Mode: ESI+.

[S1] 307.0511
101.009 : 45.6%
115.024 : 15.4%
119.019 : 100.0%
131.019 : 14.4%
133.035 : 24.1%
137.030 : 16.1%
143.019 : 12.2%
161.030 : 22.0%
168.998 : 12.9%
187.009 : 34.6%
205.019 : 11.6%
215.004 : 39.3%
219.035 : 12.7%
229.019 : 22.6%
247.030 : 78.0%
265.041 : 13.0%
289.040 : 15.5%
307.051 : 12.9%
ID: Neutral losses: H2O to 289.040, C2H2O to 265.041, C2H4O2 to 247.030, C6H8O6 to 131.019. Collision energy 27.5.

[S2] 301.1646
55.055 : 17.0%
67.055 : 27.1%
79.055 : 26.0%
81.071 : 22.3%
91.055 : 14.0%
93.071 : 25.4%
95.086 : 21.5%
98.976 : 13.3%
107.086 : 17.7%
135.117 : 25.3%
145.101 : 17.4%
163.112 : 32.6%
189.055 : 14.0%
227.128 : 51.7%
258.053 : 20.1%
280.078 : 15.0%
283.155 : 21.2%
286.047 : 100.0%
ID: Ion formula probably C15H25O6+. Collision energy 27.5.

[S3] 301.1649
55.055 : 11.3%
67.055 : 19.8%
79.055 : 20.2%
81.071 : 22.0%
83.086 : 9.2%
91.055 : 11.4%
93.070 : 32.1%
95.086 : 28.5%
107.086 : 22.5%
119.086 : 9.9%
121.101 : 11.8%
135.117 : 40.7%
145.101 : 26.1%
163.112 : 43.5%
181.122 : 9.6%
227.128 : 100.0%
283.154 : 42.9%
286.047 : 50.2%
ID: Ion formula probably C15H25O6+. Collision energy 27.5.

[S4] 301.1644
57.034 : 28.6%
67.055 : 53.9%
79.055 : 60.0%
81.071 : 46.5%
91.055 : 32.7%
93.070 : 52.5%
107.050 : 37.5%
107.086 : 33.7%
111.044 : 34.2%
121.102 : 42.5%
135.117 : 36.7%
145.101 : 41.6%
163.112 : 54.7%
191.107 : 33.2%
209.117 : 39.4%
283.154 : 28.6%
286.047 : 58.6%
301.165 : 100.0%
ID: Neutral losses: H2O to 283.154, C6H12O6 to 121.102. Fragments with one fitting formula: 163.112 C11H15O+, 93.070 C7H9+, 79.055 C6H7+. Collision energy 27.5.

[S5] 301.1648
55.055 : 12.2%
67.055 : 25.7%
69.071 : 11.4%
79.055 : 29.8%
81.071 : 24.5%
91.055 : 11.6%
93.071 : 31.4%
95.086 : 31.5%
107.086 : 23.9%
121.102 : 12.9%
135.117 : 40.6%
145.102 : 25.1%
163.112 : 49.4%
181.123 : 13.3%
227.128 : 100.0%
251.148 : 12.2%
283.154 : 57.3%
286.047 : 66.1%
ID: Ion formula probably C15H25O6+. Collision energy 27.5.

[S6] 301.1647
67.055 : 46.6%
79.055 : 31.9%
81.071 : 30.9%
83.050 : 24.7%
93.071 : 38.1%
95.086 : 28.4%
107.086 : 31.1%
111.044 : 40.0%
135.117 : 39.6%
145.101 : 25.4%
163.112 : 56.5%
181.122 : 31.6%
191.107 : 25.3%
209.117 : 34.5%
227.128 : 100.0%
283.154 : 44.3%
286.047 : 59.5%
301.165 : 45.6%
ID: Neutral losses: H2O to 283.154. Fragments with one fitting formula: 163.112 C11H15O+, 135.117 C10H15+, 111.044 C6H7O2+. Collision energy 27.5.

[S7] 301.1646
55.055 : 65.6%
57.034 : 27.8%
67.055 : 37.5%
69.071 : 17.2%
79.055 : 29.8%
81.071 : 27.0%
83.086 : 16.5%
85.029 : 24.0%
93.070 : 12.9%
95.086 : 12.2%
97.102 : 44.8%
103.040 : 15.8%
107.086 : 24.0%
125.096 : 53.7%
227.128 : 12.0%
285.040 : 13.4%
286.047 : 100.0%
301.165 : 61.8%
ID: Ion formula C15H25O6+; adduct and structure open. Collision energy 27.5.

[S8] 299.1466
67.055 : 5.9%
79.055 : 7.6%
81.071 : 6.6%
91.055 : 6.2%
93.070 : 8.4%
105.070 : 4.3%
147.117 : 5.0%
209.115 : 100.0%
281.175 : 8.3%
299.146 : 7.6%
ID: Ion C13H24NaO6+, likely [M+Na]+ of C13H24O6; structure open. Collision energy 27.5.

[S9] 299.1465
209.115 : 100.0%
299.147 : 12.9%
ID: Ion C13H24NaO6+, likely [M+Na]+ of C13H24O6; structure open. Collision energy 27.5.

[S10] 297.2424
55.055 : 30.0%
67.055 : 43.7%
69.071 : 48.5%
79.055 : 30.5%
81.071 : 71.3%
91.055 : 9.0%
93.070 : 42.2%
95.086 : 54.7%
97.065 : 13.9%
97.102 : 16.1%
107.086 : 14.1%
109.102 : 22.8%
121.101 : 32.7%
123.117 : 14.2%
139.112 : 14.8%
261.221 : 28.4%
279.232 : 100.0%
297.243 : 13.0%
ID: Likely the lipid FA 18:2;O (C18H32O3, [M+H]+). Collision energy 27.5.

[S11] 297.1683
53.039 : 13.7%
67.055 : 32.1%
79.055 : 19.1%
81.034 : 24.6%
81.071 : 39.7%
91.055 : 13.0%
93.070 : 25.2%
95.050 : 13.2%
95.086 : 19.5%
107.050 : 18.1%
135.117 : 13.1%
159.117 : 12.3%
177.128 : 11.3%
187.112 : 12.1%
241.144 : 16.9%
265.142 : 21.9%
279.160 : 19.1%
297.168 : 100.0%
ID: Neutral losses: C6H10O5 to 135.117. Fragments with one fitting formula: 93.070 C7H9+, 81.071 C6H9+, 81.034 C5H5O+. Collision energy 27.5.

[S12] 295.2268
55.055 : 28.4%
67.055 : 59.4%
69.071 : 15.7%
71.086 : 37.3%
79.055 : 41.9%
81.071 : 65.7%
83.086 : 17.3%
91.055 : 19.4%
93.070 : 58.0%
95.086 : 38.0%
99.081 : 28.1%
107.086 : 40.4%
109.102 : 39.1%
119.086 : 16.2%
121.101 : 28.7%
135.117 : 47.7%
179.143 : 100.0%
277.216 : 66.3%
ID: A weak lead: FA 18:3;O, C18H30O3, [M+H]+. Collision energy 27.5.

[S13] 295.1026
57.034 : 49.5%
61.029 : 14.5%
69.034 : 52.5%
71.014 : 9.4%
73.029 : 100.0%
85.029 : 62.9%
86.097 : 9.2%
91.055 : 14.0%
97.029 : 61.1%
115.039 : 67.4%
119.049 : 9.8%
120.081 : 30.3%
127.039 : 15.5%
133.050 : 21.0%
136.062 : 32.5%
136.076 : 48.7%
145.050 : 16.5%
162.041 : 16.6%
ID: Neutral losses: C6H10O5 to 133.050, C6H12O6 to 115.039. Fragments with one fitting formula: 115.039 C5H7O3+, 97.029 C5H5O2+, 85.029 C4H5O2+. Collision energy 27.5.

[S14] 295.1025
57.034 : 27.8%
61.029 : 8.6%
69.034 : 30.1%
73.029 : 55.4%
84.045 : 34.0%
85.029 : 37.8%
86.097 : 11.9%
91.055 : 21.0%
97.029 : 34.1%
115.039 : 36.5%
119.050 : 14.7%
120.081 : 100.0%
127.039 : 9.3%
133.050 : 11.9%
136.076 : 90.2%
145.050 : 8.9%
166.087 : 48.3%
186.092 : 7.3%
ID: Neutral losses: C6H10O5 to 133.050, C6H12O6 to 115.039. Fragments with one fitting formula: 136.076 C8H10NO+, 115.039 C5H7O3+, 85.029 C4H5O2+. Often a marker: 136.076 (tyrosine immonium); isomers are possible. Collision energy 27.5.

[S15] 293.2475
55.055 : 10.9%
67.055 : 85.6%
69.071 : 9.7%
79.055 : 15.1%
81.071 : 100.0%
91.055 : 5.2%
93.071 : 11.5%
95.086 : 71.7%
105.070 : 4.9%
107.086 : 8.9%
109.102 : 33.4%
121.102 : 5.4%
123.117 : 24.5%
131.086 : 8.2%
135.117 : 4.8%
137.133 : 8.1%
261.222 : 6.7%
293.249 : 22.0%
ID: A weak lead: FA 18:3 methyl ester, C19H32O2, [M+H]+. Collision energy 27.5.

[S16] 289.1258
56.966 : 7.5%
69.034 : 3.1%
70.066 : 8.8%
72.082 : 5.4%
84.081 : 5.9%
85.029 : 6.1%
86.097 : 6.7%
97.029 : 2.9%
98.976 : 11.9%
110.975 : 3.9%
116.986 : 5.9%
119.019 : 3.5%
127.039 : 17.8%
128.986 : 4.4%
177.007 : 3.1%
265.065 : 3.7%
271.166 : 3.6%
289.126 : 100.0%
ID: Fragments with one fitting formula: 86.097 C5H12N+, 85.029 C4H5O2+, 84.081 C5H10N+. Often a marker: 86.097 (leucine or isoleucine immonium), 84.081 (lysine or pipecolate immonium); isomers are possible. Collision energy 27.5.

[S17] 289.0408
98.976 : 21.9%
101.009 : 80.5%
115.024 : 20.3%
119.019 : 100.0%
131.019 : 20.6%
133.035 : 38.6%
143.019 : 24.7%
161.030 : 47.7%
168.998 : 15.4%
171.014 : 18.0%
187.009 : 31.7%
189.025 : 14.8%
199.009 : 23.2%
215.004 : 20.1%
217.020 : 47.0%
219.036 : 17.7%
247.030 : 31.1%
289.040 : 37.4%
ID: Neutral losses: C2H2O to 247.030. Collision energy 27.5.

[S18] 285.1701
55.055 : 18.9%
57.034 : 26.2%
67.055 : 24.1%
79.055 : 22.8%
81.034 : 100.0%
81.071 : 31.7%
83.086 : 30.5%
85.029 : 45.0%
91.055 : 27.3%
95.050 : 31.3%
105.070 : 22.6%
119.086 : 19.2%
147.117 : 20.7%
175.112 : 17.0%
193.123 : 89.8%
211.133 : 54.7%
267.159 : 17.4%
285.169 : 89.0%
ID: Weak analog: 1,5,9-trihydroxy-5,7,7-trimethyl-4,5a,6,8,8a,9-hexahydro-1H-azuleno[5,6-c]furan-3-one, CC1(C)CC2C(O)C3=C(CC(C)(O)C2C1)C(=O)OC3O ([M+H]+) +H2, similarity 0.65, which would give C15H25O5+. Formula candidates: C15H25O5+ (79% of fragment height). The first would be C15H24O5 as [M+H]+. Fragments with one fitting formula: 85.029 C4H5O2+, 81.071 C6H9+, 81.034 C5H5O+. Collision energy 27.5.

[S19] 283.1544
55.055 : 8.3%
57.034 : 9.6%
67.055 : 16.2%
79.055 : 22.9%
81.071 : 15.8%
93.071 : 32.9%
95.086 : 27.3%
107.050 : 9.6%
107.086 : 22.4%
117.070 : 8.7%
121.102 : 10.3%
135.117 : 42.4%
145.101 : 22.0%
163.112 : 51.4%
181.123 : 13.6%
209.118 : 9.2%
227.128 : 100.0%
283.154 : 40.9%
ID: Ion C15H23O5+, likely [M+H]+ of C15H22O5; structure open. Collision energy 27.5.

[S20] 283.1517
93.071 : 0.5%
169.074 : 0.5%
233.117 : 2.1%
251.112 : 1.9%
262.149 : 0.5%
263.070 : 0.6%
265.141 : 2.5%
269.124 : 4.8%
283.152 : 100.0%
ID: Neutral losses: H2O to 265.141. Fragments with one fitting formula: 93.071 C7H9+. Collision energy 27.5.

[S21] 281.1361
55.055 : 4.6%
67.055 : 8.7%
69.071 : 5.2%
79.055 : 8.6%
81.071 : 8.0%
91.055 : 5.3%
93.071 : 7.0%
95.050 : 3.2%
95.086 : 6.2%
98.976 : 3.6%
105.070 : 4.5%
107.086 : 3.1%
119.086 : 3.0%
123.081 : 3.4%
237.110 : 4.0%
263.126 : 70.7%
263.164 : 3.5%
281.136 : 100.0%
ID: Ion formula probably C13H22NaO5+. Collision energy 27.5.

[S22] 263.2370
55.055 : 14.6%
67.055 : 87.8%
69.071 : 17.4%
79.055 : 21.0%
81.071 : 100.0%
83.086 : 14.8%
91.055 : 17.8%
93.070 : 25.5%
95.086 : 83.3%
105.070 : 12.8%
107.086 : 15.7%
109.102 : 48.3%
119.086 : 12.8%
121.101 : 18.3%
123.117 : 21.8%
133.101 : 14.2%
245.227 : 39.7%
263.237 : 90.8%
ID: Ion formula C18H31O+; adduct and structure open. Likely class: Fatty Acyls. Collision energy 27.5.

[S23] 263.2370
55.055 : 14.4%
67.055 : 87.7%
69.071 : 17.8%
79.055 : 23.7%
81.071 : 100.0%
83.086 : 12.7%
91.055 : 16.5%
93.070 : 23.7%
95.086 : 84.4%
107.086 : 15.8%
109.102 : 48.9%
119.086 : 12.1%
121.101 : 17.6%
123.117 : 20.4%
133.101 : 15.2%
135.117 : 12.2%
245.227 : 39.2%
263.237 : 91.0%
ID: Ion formula C18H31O+; adduct and structure open. Likely class: Fatty Acyls. Collision energy 27.5.

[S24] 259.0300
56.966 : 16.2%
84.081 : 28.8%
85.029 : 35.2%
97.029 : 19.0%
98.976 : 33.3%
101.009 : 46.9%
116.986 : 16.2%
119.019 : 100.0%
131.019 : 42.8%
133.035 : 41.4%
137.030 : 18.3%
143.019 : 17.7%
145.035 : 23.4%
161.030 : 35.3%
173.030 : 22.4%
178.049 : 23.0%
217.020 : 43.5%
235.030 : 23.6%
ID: Neutral losses: C2H2O to 217.020, C3H2O3 to 173.030. Collision energy 27.5.

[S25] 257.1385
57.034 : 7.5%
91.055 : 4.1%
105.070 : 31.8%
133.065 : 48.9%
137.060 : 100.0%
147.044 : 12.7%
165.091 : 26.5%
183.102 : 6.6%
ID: [M+H]+ of C13H20O5; best candidate, uncertain: 2-[4-(3-Hydroxypropyl)-2-methoxyphenoxy]-1,3-propanediol, COc1cc(CCCO)ccc1OC(CO)CO. Likely class: Phenol ethers. Collision energy 27.5.
Structure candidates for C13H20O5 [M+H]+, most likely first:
- 63% 2-[4-(3-Hydroxypropyl)-2-methoxyphenoxy]-1,3-propanediol, COc1cc(CCCO)ccc1OC(CO)CO
- 37% none of these

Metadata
Species named by the depositors: Broussonetia papyrifera
MS platform: Q Exactive
Dataset: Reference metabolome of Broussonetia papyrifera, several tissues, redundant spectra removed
